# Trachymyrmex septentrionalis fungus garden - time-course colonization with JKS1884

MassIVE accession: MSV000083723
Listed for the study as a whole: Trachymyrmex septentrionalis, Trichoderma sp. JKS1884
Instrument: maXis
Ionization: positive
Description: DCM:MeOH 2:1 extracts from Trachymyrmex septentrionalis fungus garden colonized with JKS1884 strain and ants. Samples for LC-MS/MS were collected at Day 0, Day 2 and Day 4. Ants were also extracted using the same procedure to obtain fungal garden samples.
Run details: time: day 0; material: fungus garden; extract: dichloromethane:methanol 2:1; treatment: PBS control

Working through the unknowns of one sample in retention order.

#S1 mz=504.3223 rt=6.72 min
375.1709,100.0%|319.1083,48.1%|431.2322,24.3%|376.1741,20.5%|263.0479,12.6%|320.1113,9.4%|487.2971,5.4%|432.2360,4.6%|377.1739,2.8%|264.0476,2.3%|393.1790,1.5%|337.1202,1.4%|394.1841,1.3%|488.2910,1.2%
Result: Ion formula probably C29H47NO4P+. Another ion of the same compound would help confirm this.

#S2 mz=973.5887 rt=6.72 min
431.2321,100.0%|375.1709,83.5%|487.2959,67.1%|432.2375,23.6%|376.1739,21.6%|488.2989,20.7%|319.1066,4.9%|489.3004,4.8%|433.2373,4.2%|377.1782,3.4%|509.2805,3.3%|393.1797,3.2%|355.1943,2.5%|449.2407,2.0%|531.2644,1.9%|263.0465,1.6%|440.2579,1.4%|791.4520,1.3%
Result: Ion formula probably C58H87O8P2+. Another ion of the same compound would help confirm this. Confidence 0.62.
Peak assignments: 487.2959 = C22H49O7P2+; 431.2321 = C18H41O7P2+; 375.1709 = C14H33O7P2+; 319.1066 = C10H25O7P2+

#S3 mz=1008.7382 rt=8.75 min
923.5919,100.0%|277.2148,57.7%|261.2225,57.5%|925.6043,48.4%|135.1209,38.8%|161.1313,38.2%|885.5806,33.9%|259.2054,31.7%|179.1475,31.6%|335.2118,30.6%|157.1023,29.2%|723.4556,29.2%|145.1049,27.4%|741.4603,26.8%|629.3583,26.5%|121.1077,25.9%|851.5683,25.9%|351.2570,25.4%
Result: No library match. No formula scored well. By mass alone: 157.1023 C12H13+.
